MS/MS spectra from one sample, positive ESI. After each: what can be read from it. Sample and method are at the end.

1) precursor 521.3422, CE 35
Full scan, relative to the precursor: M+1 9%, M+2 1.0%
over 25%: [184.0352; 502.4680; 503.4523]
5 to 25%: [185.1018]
Ion formula probably C26H51NO7P+. What was isolated is the M+1 isotope of that ion. Observed at 81.5 min.

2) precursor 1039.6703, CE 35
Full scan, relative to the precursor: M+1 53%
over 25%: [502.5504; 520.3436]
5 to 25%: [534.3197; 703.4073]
Ion formula probably C52H101N2O14P2+. This ion alone may not settle the call. Much of the strong signal is not assigned to this ion. Observed at 81.6 min.

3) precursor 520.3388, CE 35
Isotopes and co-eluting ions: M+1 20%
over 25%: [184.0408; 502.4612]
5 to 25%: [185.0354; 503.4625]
Ion formula probably C26H51NO7P+. This scan alone may not settle the call. Observed at 81.6 min.

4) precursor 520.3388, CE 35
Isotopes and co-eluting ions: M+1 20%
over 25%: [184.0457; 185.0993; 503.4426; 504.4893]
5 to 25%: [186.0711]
Ion formula probably C26H51NO7P+. This scan alone may not settle the call. Much of the strong signal is not assigned to this ion. Observed at 81.6 min.

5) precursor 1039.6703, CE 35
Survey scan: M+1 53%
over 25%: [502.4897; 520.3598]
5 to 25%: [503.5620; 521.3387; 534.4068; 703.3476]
Ion formula probably C52H101N2O14P2+. This ion alone may not settle the call. Much of the strong signal is not assigned to this ion. Observed at 81.6 min.

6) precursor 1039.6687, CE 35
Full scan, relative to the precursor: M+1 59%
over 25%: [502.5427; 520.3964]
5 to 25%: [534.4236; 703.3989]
Ion formula probably C52H101N2O14P2+. This ion alone may not settle the call. Much of the strong signal is not assigned to this ion. Observed at 81.4 min.

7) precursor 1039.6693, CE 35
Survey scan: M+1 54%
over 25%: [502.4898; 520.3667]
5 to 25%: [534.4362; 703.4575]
Ion formula probably C52H101N2O14P2+. This ion alone may not settle the call. Much of the strong signal is not assigned to this ion. Observed at 81.6 min.

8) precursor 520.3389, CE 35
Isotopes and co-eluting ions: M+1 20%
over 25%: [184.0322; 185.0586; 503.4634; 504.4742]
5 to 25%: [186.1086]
Ion formula probably C26H51NO7P+. This scan alone may not settle the call. Observed at 81.5 min.

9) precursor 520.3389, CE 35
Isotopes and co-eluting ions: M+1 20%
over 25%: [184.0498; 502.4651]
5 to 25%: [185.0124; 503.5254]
Ion formula probably C26H51NO7P+. Confidence 0.74. Observed at 81.5 min.

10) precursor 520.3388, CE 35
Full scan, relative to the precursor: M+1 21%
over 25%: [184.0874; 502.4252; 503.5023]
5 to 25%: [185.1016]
Ion formula probably C26H51NO7P+. This scan alone may not settle the call. Confidence 0.72. Observed at 81.5 min.
Peak assignments: 184.0874 = C13H12O+•

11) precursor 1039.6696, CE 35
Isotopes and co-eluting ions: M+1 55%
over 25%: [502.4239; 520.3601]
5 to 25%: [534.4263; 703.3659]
Ion formula probably C52H101N2O14P2+. This ion alone may not settle the call. Much of the strong signal is not assigned to this ion. Observed at 81.6 min.

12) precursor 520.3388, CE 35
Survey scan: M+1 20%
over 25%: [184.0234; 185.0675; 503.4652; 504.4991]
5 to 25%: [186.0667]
Ion formula probably C26H51NO7P+. Observed at 81.6 min.

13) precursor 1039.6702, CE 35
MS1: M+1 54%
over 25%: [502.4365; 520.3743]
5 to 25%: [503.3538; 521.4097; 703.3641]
Ion formula probably C52H101N2O14P2+. This ion alone may not settle the call. Much of the strong signal is not assigned to this ion. Observed at 81.5 min.

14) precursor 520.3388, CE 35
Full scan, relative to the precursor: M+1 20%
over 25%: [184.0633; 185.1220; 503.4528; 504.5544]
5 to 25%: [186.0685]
Ion formula probably C26H51NO7P+. This scan alone may not settle the call. Much of the strong signal is not assigned to this ion. Observed at 81.6 min.

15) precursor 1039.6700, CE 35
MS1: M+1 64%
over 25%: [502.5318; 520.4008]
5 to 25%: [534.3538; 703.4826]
Ion formula probably C52H101N2O14P2+. This ion alone may not settle the call. Much of the strong signal is not assigned to this ion. Observed at 81.4 min.

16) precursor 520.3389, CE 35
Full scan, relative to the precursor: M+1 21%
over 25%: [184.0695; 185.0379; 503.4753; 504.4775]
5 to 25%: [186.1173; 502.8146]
Ion formula probably C26H51NO7P+. Observed at 81.6 min.

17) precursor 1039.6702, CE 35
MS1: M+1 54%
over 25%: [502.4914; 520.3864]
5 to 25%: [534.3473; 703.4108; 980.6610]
Ion formula probably C52H101N2O14P2+. This ion alone may not settle the call. Much of the strong signal is not assigned to this ion. Observed at 81.5 min.

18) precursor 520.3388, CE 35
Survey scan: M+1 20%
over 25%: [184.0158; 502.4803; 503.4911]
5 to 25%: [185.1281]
Tentatively the lipid LPC 18:2 (C26H50NO7P, [M+H]+). This scan alone may not settle the call. Confidence 0.66. Observed at 81.6 min.
Peak assignments: 184.0158 = C7H7NO3P+

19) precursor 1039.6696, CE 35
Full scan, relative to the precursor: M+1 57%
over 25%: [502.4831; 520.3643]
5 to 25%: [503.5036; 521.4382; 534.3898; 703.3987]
Ion formula probably C52H101N2O14P2+. This ion alone may not settle the call. Much of the strong signal is not assigned to this ion. Observed at 81.6 min.

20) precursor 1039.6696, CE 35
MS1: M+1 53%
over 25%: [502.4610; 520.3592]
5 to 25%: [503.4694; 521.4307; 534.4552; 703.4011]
Ion formula probably C52H101N2O14P2+. This ion alone may not settle the call. Much of the strong signal is not assigned to this ion. Observed at 81.5 min.

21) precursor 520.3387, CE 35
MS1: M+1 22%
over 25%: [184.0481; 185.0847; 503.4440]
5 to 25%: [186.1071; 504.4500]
Ion formula probably C26H51NO7P+. This scan alone may not settle the call. Observed at 81.4 min.

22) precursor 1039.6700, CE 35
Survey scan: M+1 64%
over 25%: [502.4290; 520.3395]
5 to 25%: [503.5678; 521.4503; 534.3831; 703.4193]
Ion formula probably C52H101N2O14P2+. This ion alone may not settle the call. Much of the strong signal is not assigned to this ion. Observed at 81.4 min.

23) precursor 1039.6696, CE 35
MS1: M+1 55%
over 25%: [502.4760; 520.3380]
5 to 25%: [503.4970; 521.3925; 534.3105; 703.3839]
Ion formula probably C52H101N2O14P2+. This ion alone may not settle the call. Much of the strong signal is not assigned to this ion. Observed at 81.6 min.

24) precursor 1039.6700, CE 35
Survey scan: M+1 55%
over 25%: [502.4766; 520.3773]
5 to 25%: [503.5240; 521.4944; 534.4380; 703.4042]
Ion formula probably C52H101N2O14P2+. This ion alone may not settle the call. Much of the strong signal is not assigned to this ion. Observed at 81.5 min.

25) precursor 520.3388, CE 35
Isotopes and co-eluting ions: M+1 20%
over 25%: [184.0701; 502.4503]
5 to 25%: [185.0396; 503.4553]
Ion formula probably C26H51NO7P+. Observed at 81.6 min.

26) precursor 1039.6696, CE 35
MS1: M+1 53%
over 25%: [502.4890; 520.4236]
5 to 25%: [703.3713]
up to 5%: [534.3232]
Ion formula probably C52H101N2O14P2+. This ion alone may not settle the call. Much of the strong signal is not assigned to this ion. Observed at 81.5 min.

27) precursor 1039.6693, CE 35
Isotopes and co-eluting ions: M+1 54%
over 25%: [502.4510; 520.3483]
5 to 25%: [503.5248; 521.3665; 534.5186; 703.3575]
Ion formula probably C52H101N2O14P2+. This ion alone may not settle the call. Much of the strong signal is not assigned to this ion. Observed at 81.6 min.

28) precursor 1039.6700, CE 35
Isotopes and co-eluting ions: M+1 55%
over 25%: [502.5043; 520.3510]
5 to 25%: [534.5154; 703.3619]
Ion formula probably C52H101N2O14P2+. This ion alone may not settle the call. Much of the strong signal is not assigned to this ion. Observed at 81.5 min.

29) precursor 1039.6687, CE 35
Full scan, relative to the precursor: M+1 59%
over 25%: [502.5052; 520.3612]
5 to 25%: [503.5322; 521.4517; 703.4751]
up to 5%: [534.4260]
Ion formula probably C52H101N2O14P2+. This ion alone may not settle the call. Much of the strong signal is not assigned to this ion. Observed at 81.4 min.

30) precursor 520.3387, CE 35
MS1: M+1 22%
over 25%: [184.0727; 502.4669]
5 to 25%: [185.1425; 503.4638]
Likely the lipid LPC 18:2 (C26H50NO7P, [M+H]+). Confidence 0.71. Observed at 81.4 min.
Peak assignments: 184.0727 = C5H15NO4P+

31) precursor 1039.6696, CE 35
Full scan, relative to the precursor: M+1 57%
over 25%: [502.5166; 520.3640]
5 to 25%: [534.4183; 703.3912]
Ion formula probably C52H101N2O14P2+. This ion alone may not settle the call. Much of the strong signal is not assigned to this ion. Observed at 81.6 min.

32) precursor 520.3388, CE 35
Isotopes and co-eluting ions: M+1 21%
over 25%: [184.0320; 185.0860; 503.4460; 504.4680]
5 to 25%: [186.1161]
Ion formula probably C26H51NO7P+. This scan alone may not settle the call. Much of the strong signal is not assigned to this ion. Observed at 81.5 min.

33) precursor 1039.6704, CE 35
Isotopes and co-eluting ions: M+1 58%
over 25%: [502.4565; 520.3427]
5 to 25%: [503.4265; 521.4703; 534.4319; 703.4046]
Ion formula probably C52H101N2O14P2+. This ion alone may not settle the call. Much of the strong signal is not assigned to this ion. Observed at 81.5 min.

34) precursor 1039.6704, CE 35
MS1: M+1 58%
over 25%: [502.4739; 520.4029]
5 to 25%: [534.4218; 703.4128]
Ion formula probably C52H101N2O14P2+. This ion alone may not settle the call. Much of the strong signal is not assigned to this ion. Observed at 81.5 min.

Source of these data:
Listed for the study as a whole: Petroselinum crispum, blank sample
Instrument: LTQ-FT (Thermo Fisher Scientific)
Run details: organism: Petroselinum crispum; cultivar: Paramount; tissue: root; treatment: cultivation shelf grown
Project: LC-MS analysis of parsley
